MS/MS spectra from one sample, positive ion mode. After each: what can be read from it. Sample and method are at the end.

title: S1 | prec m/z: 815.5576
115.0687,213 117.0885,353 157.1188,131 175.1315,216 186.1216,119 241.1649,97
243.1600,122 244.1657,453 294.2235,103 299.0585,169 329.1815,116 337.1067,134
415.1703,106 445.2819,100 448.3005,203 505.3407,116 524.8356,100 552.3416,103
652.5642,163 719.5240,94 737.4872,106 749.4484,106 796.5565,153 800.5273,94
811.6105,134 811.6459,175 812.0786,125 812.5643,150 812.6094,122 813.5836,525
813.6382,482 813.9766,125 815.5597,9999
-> Best ion formula, uncertain: C46H81NaO8P+. Another ion of the same compound would help confirm this. It comes off at 382 s.

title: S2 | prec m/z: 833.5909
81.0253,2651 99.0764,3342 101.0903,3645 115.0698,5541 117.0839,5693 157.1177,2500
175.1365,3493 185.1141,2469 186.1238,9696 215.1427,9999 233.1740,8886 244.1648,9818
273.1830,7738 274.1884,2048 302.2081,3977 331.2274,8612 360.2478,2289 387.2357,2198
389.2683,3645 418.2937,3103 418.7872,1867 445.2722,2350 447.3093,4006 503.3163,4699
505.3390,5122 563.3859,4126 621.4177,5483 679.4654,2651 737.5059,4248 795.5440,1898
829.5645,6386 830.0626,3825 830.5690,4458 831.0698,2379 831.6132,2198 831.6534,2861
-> Tentatively the lipid PC 40:7 (C48H82NO8P, [M+H]+). The selected precursor is its M+1 isotope peak. It comes off at 392 s.

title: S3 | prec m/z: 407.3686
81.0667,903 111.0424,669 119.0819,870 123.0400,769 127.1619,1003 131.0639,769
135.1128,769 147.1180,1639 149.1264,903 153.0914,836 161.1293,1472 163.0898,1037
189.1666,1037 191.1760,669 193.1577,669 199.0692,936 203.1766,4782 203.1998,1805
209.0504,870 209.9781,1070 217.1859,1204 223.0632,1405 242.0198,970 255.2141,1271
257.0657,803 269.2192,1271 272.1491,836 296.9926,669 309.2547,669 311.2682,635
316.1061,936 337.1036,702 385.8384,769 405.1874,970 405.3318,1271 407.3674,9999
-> Best ion formula, uncertain: C30H47+. This scan alone may not settle the call. It comes off at 386 s.

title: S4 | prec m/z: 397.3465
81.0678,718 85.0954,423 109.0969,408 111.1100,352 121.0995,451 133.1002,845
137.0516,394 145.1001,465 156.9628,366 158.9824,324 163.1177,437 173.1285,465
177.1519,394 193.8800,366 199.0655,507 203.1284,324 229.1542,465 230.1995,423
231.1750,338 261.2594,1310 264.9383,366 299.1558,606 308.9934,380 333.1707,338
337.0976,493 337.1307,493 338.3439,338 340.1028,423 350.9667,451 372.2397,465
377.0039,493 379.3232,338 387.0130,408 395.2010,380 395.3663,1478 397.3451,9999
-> Best ion formula, uncertain: C28H45O+. It comes off at 407 s.

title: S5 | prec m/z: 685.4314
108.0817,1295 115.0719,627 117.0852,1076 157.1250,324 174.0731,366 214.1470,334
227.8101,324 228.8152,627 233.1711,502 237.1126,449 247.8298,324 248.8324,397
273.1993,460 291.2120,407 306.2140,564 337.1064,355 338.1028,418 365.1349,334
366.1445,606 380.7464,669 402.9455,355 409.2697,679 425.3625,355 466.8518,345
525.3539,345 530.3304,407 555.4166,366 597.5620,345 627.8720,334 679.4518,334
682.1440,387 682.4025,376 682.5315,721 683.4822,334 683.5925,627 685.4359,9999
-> Composition C42H63NaO4P+; not identified further. Another ion of the same compound would help confirm this. It comes off at 381 s.

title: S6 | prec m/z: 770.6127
99.0715,975 115.9614,906 117.0881,1672 123.0735,906 159.1322,941 185.1202,871
197.1134,1045 221.1373,871 233.1730,2543(C12H25O4+) 244.1517,1010(C12H22NO4+) 250.2484,1185 262.2517,5365(C18H32N+)
263.2564,1742 271.1949,1150 279.1977,1289 279.2410,1150 280.2617,1045(C18H34NO+) 389.2342,941
469.2938,1115 505.3367,1603(C26H49O9+) 533.3411,941 572.5422,3520(C38H70NO2+) 590.5609,4252(C42H72N+) 591.5607,1811
598.0245,1185 616.3840,1010 621.4577,1394 655.4540,906 737.5128,941 752.5945,3799(C44H82NO8+ (loss of H2O))
753.6002,2300 753.6713,1115 767.3702,1115 767.6029,1464 768.8499,1707 770.6177,9999(C44H84NO9+ precursor)
-> Best ion formula, uncertain: C44H84NO9+. It comes off at 416 s.

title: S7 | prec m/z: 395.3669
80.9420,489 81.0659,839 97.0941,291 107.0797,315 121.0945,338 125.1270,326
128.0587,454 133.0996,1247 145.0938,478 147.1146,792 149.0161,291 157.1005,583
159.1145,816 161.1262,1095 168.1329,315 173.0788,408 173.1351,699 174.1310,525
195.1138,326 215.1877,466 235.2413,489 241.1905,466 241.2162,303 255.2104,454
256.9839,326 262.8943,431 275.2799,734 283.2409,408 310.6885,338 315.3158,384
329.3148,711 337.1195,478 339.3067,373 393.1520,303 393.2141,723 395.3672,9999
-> Best ion formula, uncertain: C29H47+. This scan alone may not settle the call. It comes off at 402 s.

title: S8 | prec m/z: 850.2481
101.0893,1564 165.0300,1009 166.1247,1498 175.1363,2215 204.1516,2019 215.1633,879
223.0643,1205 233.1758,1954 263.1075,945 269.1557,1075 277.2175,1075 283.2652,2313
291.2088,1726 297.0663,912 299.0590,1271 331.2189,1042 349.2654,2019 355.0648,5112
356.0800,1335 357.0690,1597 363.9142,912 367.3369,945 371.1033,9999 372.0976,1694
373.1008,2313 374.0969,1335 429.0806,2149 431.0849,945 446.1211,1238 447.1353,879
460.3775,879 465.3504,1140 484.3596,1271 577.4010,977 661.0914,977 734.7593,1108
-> Reads as siloxane background ion. This scan alone may not settle the call. It comes off at 411 s.

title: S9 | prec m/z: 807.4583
108.0808,969 117.0871,1349 169.1076,1107 171.0309,1003 175.1315,1418(C9H19O3+) 175.1914,1211
177.1228,1003 187.1301,969(C10H19O3+) 194.9830,1003 215.1423,2076(C15H19O+) 235.1875,1003(C12H27O4+) 247.1024,2041
254.1765,1349 263.1510,1211 273.1819,1211(C18H25O2+) 276.1772,1038 283.2748,1107 291.2110,1003(C22H27+)
299.2529,1038 331.2138,1177 331.7292,900 337.1064,9999 338.1045,2248 360.2422,1072
361.2551,934(C19H37O6+) 367.2570,1280 371.2207,1142 387.2640,969 423.3705,1142 447.2845,1384
495.3813,2076 563.3768,1003 621.4118,2110 679.4427,934 699.4757,934 803.6204,1003
-> Best ion formula, uncertain: C42H73KO10P+. Another ion of the same compound would help confirm this. It comes off at 378 s.

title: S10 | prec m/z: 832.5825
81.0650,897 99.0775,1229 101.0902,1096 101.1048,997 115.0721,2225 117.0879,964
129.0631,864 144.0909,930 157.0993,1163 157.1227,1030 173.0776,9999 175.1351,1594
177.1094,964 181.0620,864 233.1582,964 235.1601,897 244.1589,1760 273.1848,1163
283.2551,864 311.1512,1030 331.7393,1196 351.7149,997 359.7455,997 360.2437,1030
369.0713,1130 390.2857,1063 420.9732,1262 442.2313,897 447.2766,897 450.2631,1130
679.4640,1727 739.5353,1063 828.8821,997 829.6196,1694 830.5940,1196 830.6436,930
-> Best ion formula, uncertain: C48H83NO8P+. This scan alone may not settle the call. It comes off at 388 s.

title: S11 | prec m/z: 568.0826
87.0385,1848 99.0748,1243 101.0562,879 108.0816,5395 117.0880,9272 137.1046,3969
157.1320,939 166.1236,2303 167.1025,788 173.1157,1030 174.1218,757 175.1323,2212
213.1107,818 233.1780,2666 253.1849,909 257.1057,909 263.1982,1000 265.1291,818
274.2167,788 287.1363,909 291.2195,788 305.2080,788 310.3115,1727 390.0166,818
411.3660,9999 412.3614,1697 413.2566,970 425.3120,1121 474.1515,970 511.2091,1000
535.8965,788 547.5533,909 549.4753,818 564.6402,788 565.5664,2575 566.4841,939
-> Small ions: 166.1236 C10H16NO+, 108.0816 C7H10N+. It comes off at 404 s.

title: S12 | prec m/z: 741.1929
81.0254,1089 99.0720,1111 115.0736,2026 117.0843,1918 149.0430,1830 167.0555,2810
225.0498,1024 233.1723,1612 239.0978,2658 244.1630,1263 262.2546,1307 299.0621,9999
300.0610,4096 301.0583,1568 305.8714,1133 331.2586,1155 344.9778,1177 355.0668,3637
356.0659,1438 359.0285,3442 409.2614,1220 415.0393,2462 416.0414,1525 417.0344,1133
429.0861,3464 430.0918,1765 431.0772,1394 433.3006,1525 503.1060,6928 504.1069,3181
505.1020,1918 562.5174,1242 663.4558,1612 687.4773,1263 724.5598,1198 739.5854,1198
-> Reads as siloxane background ion. This scan alone may not settle the call. It comes off at 387 s.

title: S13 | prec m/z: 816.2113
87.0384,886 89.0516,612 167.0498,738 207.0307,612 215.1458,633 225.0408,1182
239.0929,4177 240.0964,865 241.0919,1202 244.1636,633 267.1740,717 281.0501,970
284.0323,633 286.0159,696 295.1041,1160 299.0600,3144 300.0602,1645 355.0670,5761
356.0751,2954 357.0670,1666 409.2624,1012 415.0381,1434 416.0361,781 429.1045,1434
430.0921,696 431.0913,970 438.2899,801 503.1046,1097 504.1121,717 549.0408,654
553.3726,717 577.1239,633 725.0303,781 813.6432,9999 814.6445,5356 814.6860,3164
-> Reads as siloxane background ion. This scan alone may not settle the call. It comes off at 410 s.

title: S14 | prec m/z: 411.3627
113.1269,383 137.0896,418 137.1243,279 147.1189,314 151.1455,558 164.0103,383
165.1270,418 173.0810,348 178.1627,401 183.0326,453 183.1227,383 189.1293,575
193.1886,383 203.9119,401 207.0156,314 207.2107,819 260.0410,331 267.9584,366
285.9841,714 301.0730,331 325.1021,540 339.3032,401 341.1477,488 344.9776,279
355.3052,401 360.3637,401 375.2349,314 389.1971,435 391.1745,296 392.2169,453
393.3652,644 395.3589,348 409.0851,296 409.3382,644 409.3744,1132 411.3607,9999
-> Best ion formula, uncertain: C29H47O+. This scan alone may not settle the call. It comes off at 394 s.

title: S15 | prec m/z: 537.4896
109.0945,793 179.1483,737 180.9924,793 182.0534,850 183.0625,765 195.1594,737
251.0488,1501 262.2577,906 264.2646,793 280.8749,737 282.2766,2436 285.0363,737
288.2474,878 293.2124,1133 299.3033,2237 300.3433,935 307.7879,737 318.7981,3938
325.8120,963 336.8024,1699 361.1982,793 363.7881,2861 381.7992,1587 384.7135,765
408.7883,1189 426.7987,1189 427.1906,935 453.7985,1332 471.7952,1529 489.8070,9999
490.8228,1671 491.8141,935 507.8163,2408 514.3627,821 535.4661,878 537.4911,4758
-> Best ion formula, uncertain: C34H65O4+. Another ion of the same compound would help confirm this. Some main peaks are unassigned, so the spectrum may be mixed. It comes off at 413 s.

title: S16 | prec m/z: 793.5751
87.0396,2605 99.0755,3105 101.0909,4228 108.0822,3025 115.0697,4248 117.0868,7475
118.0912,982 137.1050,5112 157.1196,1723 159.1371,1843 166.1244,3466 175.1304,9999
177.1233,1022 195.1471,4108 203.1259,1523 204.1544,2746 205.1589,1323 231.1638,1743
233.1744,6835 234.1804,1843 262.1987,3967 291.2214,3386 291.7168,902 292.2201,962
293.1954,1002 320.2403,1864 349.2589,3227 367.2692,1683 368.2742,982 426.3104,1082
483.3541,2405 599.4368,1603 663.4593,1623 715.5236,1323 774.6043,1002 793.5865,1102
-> Best ion formula, uncertain: C46H82O8P+. Another ion of the same compound would help confirm this. Some main peaks are unassigned, so the spectrum may be mixed. It comes off at 385 s.

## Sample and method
Organism: Homo sapiens
Instrument: maXis
Study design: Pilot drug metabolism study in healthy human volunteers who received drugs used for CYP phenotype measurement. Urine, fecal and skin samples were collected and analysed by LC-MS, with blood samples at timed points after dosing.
Run details: clinical group: healthy; material: skin
Dataset: DrugMetabolism
Tags: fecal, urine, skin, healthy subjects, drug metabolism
